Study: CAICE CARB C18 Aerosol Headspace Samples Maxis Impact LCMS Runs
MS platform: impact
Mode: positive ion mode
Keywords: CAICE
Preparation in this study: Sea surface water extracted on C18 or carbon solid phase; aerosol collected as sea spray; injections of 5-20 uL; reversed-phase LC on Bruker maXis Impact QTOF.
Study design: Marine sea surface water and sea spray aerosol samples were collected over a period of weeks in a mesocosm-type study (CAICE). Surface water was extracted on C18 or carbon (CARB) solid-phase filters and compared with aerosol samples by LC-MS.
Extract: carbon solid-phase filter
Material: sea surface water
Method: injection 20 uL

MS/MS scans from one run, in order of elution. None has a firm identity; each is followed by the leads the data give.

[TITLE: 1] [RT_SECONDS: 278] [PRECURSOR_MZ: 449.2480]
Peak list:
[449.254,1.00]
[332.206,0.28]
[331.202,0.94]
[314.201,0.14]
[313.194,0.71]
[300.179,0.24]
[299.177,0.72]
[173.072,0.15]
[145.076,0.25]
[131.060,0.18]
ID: Tentative formulas, best first: C20H37N2O9+ (100% of fragment height).

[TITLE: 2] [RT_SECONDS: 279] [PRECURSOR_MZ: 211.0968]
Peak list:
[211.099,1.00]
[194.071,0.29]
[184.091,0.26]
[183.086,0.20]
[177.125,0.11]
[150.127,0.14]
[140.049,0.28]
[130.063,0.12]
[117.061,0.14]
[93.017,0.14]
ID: Ion formula probably C12H11N4+. Some main peaks are unassigned, so the spectrum may be mixed.

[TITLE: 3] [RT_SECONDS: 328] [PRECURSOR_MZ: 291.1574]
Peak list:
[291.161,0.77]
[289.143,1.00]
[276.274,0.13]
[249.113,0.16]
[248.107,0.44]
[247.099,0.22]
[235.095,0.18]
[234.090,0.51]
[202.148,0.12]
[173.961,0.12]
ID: Mass differences fit C3H6 to 249.113. Tentative formulas, best first: C18H19N4+ (56% of fragment height).

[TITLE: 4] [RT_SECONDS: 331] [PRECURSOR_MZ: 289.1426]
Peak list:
[289.147,1.00] "C18H17N4+ (precursor)"
[274.127,0.02]
[273.117,0.03]
[248.108,0.05]
[247.099,0.13] "C15H11N4+ loss of C3H6"
[235.097,0.06]
[234.092,0.38]
[233.085,0.14] "C14H9N4+ loss of C4H8"
[221.084,0.03] "C13H9N4+ loss of C5H8"
[194.076,0.03]
ID: C18H17N4+; most likely C18H16N4 as [M+H]+. No structure assigned.

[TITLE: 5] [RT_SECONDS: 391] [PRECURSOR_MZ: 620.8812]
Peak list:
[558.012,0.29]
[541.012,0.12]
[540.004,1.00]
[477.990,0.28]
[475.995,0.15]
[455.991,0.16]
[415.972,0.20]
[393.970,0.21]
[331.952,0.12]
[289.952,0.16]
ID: Likely inorganic or metal-containing ion.

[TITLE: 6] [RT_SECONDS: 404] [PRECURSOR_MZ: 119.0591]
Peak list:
[119.061,1.00] "C7H7N2+ (precursor)"
[106.060,0.08]
[102.034,0.08] "C7H4N+ loss of NH3"
[92.051,0.12] "C6H6N+ loss of HCN"
ID: C7H7N2+; most likely C7H6N2 as [M+H]+. No structure assigned.
Chance of each structure for C7H6N2 [M+H]+: Indazole, c1ccc2[nH]ncc2c1 0.26; 2-(1H-azirin-2-yl)pyridine, C1=C(c2ccccn2)N1 0.10; none of these 0.64

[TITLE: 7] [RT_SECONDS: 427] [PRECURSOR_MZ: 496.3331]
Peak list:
[496.331,0.17]
[313.273,0.13] "C19H37O3+"
[262.983,0.18]
[188.011,0.16]
[186.993,0.13]
[184.075,1.00]
[182.955,0.15]
[181.050,0.14] "C9H9O4+"
[104.996,0.13]
[104.114,0.13]
ID: Ion formula probably C24H51NO7P+. This scan alone may not settle the call.

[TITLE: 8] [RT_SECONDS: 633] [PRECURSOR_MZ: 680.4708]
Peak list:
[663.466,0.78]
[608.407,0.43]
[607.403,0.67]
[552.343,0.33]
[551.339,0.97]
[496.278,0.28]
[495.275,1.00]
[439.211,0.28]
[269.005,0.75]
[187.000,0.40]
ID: Ion formula probably C42H67NO4P+. Another ion of the same compound would help confirm this. Some main peaks are unassigned, so the spectrum may be mixed.

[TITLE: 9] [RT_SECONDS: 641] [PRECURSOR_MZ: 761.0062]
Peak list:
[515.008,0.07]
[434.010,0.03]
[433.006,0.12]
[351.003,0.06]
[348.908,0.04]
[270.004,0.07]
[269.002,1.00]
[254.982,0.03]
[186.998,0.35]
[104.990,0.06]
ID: Reads as salt cluster ion (C18H27O18Na10+).
